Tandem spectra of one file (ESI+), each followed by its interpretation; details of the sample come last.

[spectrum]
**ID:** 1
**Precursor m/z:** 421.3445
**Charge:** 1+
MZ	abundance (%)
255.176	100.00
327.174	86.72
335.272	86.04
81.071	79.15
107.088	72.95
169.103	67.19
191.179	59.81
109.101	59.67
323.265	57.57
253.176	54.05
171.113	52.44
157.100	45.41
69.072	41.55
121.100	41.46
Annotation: Tentative composition C30H45O+. This scan alone may not settle the call. RT = 934 s

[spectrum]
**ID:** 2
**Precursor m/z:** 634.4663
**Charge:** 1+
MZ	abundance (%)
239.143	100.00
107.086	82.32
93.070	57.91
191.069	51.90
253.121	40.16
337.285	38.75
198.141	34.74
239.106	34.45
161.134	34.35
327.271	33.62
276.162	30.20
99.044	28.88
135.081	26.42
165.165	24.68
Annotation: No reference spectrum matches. Formula: undetermined. By mass alone: 135.081 C9H11O+, 107.086 C8H11+, 99.044 C5H7O2+, 93.070 C7H9+. RT = 935 s

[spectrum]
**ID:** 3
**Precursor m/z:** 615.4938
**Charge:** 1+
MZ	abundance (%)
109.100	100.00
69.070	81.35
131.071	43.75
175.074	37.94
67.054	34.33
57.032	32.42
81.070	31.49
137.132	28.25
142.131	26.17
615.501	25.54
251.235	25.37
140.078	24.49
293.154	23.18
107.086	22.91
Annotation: Tentative composition C37H68NaO5+. RT = 936 s

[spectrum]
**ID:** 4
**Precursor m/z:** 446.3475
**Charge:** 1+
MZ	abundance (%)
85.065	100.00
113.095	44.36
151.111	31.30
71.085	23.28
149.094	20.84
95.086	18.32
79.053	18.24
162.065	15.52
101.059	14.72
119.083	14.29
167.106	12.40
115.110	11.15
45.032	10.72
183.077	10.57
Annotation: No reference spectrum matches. Formula: undetermined. By mass alone: 95.086 C7H11+, 85.065 C5H9O+. RT = 940 s

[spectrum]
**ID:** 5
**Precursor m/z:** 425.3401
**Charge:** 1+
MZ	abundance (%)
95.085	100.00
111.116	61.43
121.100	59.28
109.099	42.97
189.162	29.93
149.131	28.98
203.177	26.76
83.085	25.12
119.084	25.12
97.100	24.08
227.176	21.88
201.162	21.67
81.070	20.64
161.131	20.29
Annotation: Composition C29H45O2+; not identified further. RT = 942 s

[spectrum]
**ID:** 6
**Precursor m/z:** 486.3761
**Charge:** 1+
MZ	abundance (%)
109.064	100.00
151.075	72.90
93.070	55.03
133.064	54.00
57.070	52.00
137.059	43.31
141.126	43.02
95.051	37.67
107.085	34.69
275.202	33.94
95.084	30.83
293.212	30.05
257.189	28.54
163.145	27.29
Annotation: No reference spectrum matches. Formula: undetermined. By mass alone: 107.085 C8H11+, 93.070 C7H9+, 57.070 C4H9+. RT = 945 s

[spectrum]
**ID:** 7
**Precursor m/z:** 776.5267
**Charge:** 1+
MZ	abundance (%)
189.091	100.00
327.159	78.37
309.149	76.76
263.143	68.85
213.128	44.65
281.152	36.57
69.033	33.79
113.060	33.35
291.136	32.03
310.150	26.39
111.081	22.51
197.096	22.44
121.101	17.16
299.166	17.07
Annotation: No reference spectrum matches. Formula: undetermined. By mass alone: 113.060 C6H9O2+, 111.081 C7H11O+. RT = 954 s

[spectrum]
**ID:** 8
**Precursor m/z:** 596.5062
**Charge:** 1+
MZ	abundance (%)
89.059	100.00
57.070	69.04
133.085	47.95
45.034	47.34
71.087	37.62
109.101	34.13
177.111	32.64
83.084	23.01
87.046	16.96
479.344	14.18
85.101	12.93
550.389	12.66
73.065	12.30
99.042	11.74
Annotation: Ion C32H70NO8+, likely [M+NH4]+ of C32H66O8; structure open. Likely class: Organooxygen compounds. RT = 954 s.
Fragment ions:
  109.101 = C8H13+
  85.101 = C6H13+
  73.065 = C4H9O+
  57.070 = C4H9+
  45.034 = C2H5O+
Ranked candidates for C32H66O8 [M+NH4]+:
  0.46 CCCCCCCCCCCCCCCCCCOCCOCCOCCOCCOCCOCCOCCO
  0.54 none of these

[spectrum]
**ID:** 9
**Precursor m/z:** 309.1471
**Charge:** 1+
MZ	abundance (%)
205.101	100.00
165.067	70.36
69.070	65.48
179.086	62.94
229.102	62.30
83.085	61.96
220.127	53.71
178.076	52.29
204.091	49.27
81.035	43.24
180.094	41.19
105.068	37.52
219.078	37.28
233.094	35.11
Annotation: Composition C20H21O3+; not identified further. RT = 962 s

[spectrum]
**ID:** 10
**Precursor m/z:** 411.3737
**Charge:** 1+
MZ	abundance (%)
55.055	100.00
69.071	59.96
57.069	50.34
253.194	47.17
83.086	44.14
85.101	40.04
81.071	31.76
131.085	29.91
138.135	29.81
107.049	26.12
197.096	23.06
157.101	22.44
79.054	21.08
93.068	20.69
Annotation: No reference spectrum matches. Formula: undetermined. By mass alone: 157.101 C12H13+, 131.085 C10H11+, 85.101 C6H13+, 83.086 C6H11+, 81.071 C6H9+, 79.054 C6H7+, 57.069 C4H9+, 55.055 C4H7+. RT = 965 s

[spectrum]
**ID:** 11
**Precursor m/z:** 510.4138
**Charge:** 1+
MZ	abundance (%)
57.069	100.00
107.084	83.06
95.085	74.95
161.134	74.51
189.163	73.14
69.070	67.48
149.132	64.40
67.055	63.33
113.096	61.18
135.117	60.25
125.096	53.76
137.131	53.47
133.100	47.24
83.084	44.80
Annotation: Tentative composition C30H56NO5+. RT = 969 s

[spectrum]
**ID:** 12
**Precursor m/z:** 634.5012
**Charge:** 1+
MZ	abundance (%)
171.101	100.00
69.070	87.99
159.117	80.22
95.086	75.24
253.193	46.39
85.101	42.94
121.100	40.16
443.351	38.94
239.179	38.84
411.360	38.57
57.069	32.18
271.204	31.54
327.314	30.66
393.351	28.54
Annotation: Tentative composition C38H68NO6+. RT = 981 s.
Fragment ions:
  443.351 = C29H47O3+ loss of C9H21NO3
  239.179 = C18H23+
  171.101 = C9H15O3+
  159.117 = C12H15+
  95.086 = C7H11+
  85.101 = C6H13+
  69.070 = C5H9+
  57.069 = C4H9+

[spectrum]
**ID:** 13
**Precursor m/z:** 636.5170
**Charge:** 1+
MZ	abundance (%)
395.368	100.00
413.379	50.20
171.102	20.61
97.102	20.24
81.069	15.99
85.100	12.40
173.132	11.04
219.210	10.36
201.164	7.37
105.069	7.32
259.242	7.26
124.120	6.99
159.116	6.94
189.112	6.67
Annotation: Tentative composition C38H70NO6+. RT = 992 s.
Fragment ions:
  413.379 = C29H49O+
  259.242 = C19H31+
  219.210 = C16H27+
  201.164 = C15H21+
  189.112 = C9H17O4+
  173.132 = C13H17+
  171.102 = C9H15O3+
  159.116 = C12H15+
  97.102 = C7H13+
  81.069 = C6H9+

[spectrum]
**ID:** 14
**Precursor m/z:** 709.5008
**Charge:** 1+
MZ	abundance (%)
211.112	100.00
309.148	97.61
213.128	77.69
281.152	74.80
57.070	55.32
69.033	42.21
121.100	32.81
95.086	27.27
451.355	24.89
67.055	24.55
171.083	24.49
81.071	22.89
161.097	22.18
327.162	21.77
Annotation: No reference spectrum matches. Formula: undetermined. By mass alone: 95.086 C7H11+, 57.070 C4H9+. RT = 995 s

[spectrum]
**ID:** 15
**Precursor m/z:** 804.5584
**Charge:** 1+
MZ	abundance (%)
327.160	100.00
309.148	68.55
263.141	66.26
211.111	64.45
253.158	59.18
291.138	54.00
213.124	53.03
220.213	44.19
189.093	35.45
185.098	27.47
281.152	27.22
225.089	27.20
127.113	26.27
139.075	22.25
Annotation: Tentative composition C46H78NO10+. RT = 998 s.
Fragment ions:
  327.160 = C20H23O4+
  309.148 = C20H21O3+
  291.138 = C20H19O2+
  253.158 = C18H21O+
  211.111 = C15H15O+
  139.075 = C8H11O2+

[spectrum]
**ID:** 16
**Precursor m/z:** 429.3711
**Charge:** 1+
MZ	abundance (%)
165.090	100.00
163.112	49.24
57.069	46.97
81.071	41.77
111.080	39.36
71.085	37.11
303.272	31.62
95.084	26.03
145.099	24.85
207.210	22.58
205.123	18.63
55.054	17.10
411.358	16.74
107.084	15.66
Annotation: Composition C29H49O2+; not identified further. RT = 1011 s

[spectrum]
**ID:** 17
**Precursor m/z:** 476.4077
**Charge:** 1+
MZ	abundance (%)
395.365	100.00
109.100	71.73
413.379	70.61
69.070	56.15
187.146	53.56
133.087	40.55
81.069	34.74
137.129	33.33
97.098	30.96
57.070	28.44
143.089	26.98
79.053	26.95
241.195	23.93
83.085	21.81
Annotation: Tentative composition C30H54NO3+. RT = 1011 s

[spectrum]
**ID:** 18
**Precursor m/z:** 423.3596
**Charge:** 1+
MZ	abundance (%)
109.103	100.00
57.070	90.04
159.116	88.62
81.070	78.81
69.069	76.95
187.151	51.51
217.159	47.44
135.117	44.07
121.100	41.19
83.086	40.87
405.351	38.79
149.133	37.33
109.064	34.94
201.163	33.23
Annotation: Tentative composition C30H47O+. This scan alone may not settle the call. RT = 1015 s

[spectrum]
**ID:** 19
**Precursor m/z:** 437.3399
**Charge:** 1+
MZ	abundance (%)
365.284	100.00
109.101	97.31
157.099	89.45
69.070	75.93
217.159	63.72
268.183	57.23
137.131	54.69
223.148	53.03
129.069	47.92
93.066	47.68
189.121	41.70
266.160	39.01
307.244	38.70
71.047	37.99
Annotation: Tentative composition C30H45O2+. RT = 1022 s

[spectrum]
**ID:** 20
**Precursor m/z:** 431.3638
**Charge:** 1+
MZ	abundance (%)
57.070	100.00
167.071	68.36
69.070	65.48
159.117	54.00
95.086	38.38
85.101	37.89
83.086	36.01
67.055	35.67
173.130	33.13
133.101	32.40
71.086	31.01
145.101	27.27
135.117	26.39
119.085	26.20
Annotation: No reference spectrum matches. Formula: undetermined. By mass alone: 159.117 C12H15+, 145.101 C11H13+, 135.117 C10H15+, 133.101 C10H13+, 119.085 C9H11+, 95.086 C7H11+, 85.101 C6H13+, 83.086 C6H11+, 71.086 C5H11+, 69.070 C5H9+, 67.055 C5H7+, 57.070 C4H9+. RT = 1023 s

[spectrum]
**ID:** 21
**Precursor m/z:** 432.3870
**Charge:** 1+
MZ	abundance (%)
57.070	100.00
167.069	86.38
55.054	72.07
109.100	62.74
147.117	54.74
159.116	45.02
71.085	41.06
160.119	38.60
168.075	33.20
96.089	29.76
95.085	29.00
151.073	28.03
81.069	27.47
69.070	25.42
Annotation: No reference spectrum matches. Formula: undetermined. By mass alone: 147.117 C11H15+, 95.085 C7H11+, 69.070 C5H9+, 57.070 C4H9+, 55.054 C4H7+. RT = 1024 s

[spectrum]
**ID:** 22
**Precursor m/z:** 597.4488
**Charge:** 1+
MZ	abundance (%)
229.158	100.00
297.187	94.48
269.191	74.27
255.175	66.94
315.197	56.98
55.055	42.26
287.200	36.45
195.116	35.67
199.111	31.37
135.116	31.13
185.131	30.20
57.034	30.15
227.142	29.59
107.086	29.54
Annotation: Tentative composition C38H61O5+. RT = 1028 s.
Fragment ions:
  287.200 = C19H27O2+
  269.191 = C19H25O+
  255.175 = C18H23O+
  229.158 = C16H21O+
  227.142 = C16H19O+
  199.111 = C14H15O+
  135.116 = C10H15+
  107.086 = C8H11+
  57.034 = C3H5O+
  55.055 = C4H7+

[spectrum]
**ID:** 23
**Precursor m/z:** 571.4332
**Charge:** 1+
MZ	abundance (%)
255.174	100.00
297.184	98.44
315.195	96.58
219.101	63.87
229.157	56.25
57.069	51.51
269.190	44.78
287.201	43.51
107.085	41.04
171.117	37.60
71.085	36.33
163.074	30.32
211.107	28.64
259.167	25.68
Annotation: Tentative composition C36H59O5+. RT = 1029 s.
Fragment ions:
  315.195 = C20H27O3+
  287.201 = C19H27O2+
  269.190 = C19H25O+
  255.174 = C18H23O+
  219.101 = C13H15O3+
  171.117 = C13H15+
  107.085 = C8H11+
  71.085 = C5H11+
  57.069 = C4H9+

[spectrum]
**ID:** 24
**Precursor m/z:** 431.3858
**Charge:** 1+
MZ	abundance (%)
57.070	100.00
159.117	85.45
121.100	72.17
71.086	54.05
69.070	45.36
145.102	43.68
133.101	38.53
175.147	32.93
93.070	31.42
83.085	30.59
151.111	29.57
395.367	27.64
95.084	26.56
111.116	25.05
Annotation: Ion C29H51O2+, likely [M+H]+ of C29H50O2; structure open. RT = 1031 s.
Fragment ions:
  395.367 = C29H47+ loss of 2 H2O
  159.117 = C12H15+
  151.111 = C10H15O+
  145.102 = C11H13+
  133.101 = C10H13+
  111.116 = C8H15+
  93.070 = C7H9+
  83.085 = C6H11+
  71.086 = C5H11+
  69.070 = C5H9+
  57.070 = C4H9+
Ranked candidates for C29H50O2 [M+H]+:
  0.10 3b-hydroxy-5a-stigmastan-6-one, CCC(CCC(C)C1CCC2C3CC(=O)C4CC(O)CCC4(C)C3CCC12C)C(C)C
  0.06 Ikshusterol, CCC(CCC(C)C1CCC2C3C(O)C=C4CC(O)CCC4(C)C3CCC12C)C(C)C
  0.03 CCC(CCC(C)C1CCC2C3CC4OC45CC(O)CCC5(C)C3CCC12C)C(C)C
  0.81 none of these

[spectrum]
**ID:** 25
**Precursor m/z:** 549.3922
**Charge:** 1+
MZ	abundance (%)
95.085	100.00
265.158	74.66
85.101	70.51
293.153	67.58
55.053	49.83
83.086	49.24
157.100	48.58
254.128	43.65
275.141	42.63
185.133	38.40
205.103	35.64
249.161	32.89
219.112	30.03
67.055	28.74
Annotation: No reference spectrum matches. Formula: undetermined. By mass alone: 95.085 C7H11+, 85.101 C6H13+, 83.086 C6H11+, 67.055 C5H7+. RT = 1034 s

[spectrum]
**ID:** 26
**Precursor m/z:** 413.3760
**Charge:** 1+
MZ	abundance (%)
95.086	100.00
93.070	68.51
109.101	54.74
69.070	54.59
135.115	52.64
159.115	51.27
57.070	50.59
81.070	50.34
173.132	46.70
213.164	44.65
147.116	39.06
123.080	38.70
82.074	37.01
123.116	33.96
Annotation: Ion C29H49O+, likely [M+H]+ of C29H48O; structure open. RT = 1035 s.
Fragment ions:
  213.164 = C16H21+
  173.132 = C13H17+
  123.080 = C8H11O+
  109.101 = C8H13+
  95.086 = C7H11+
  93.070 = C7H9+
  81.070 = C6H9+
  69.070 = C5H9+
  57.070 = C4H9+

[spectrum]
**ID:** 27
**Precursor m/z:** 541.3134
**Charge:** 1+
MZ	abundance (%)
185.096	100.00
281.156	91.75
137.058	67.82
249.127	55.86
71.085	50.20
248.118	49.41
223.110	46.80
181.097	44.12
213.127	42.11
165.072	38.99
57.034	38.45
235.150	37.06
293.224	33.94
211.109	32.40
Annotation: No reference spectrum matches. Formula: undetermined. By mass alone: 71.085 C5H11+, 57.034 C3H5O+. RT = 1051 s

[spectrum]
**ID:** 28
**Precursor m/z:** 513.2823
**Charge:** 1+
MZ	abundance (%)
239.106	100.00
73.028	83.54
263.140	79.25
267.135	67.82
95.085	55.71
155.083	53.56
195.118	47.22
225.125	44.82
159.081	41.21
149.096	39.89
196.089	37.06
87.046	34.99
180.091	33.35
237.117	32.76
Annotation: Tentative composition C30H41O7+. This scan alone may not settle the call. RT = 1055 s

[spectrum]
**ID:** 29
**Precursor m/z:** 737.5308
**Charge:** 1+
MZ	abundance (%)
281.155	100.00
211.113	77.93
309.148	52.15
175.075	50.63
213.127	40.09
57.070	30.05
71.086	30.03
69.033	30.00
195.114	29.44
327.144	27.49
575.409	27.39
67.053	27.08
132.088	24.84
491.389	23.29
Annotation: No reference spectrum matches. Formula: undetermined. By mass alone: 71.086 C5H11+, 57.070 C4H9+. RT = 1056 s

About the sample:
Sample origin: Sandwithia guyanensis
Acquired on: 6520 Quadrupole Time-of-Flight LC/MS
Preparation in this study: Bark extract fractionated chromatographically; fractions analysed by LC-MS/MS in positive mode on an Agilent 6520 QTOF.
Sample: material: bark; fraction: F5
Dataset: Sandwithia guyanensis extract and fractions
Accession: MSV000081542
